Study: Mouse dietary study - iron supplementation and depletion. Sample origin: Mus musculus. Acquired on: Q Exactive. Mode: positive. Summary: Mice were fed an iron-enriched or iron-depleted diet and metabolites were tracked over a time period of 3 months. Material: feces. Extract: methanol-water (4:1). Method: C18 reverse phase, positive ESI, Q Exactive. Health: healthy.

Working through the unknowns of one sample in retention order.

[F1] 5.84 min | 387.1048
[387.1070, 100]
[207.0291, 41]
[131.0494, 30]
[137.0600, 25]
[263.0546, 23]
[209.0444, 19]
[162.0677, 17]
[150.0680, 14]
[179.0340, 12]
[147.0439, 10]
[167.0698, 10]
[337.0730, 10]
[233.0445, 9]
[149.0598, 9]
No annotation.

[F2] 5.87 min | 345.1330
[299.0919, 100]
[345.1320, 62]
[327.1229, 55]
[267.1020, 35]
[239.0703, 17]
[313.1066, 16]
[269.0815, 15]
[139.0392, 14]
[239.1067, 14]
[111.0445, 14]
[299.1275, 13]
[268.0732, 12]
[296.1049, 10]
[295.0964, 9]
Losses from the precursor: H2O to 327.1229, CH4O to 313.1066, CH2O2 to 299.1275, C2H6O to 299.0919. Fragments with one fitting formula: 139.0392 C7H7O3+, 111.0445 C6H7O2+. Tentative formulas, best first: C14H22ClN4O4+, score 0.18.

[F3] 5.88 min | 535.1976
[137.0599, 100] <C8H9O2+>
[337.1060, 52]
[262.9229, 45]
[351.1227, 29] <C21H19O5+ (loss of C9H12O4)>
[203.0701, 25] <C12H11O3+>
[363.1237, 24] <C22H19O5+ (loss of C8H12O4)>
[487.1793, 24]
[499.1734, 21]
[319.0963, 20]
[161.0599, 20] <C10H9O2+>
[297.1119, 20]
[305.0812, 20] <C19H13O4+>
[333.1123, 20] <C21H17O4+>
[175.0755, 18] <C11H11O2+>
Tentatively COc1cc(C2Oc3c(OC)cc(C4Oc5c(OC)cc(C=CC=O)cc5C4CO)cc3C2CO)ccc1O or a related isomer (C30H30O9, [M+H]+). Confidence 0.51.
Ranked candidates for C30H30O9 [M+H]+: COc1cc(C2Oc3c(OC)cc(C4Oc5c(OC)cc(C=CC=O)cc5C4CO)cc3C2CO)ccc1O (0.43); none of these (0.57)

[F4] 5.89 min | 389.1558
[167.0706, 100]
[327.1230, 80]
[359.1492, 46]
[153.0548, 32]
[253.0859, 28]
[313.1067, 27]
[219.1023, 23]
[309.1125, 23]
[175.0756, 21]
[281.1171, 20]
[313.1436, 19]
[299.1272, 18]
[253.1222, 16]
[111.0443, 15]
Fragments with one fitting formula: 153.0548 C8H9O3+, 111.0443 C6H7O2+.

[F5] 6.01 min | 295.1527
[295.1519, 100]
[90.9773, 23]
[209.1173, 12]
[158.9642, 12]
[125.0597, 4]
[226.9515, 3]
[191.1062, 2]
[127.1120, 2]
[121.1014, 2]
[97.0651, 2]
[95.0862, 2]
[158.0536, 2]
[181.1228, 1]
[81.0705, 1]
Fragments with one fitting formula: 127.1120 C8H15O+, 125.0597 C7H9O2+, 121.1014 C9H13+, 97.0651 C6H9O+, 95.0862 C7H11+, 81.0705 C6H9+.

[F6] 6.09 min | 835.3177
[835.3143, 100] <C42H52NaO16+ (precursor)>
[205.0475, 47] <C9H10NaO4+>
[175.0369, 35] <C8H8NaO3+>
[455.1675, 28]
[425.1577, 11] <C22H26NaO7+>
[415.1394, 6] <C22H23O8+>
[429.1538, 6] <C21H26NaO8+>
[218.0564, 4]
[189.0531, 4] <C9H10NaO3+>
[232.0725, 3]
[427.1355, 3] <C30H19O3+>
[206.0522, 3]
[219.0616, 2]
[412.1529, 2]
Ion C42H52NaO16+, likely [M+Na]+ of C42H52O16; structure open. Confidence 0.73.
Ranked candidates for C42H52O16 [M+Na]+: COc1cc(C(O)C(CO)Oc2c(OC)cc(C(O)C(CO)Oc3c(OC)cc(C4Oc5c(OC)cc(CCCO)cc5C4CO)cc3OC)cc2OC)ccc1O (in silico) (0.20); none of these (0.80)

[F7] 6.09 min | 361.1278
[329.1022, 100] <C18H17O6+ (loss of CH4O)>
[179.0705, 48] <C10H11O3+ (loss of C9H10O4)>
[333.1337, 32] <C18H21O6+ (loss of CO)>
[207.0653, 30] <C11H11O4+ (loss of C8H10O3)>
[361.1255, 18] <C19H21O7+ (precursor)>
[167.0706, 13] <C9H11O3+ (loss of C10H10O4)>
[269.0811, 11] <C16H13O4+ (loss of C3H8O3)>
[147.0441, 10] <C9H7O2+>
[175.0393, 10] <C10H7O3+ (loss of C9H14O4)>
[301.1074, 10] <C17H17O5+ (loss of C2H4O2)>
[119.0496, 9] <C8H7O+>
[311.0929, 9] <C18H15O5+ (loss of CH6O2)>
[241.0852, 8]
[297.0763, 7] <C17H13O5+ (loss of C2H8O2)>
Ion C19H21O7+, likely [M+H]+ of C19H20O7; structure open. Confidence 0.73.

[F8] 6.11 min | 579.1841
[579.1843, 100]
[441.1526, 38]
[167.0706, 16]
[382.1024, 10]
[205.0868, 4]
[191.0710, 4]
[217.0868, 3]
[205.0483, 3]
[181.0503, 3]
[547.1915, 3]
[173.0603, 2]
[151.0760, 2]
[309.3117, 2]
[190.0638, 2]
Fragments with one fitting formula: 151.0760 C9H11O2+.
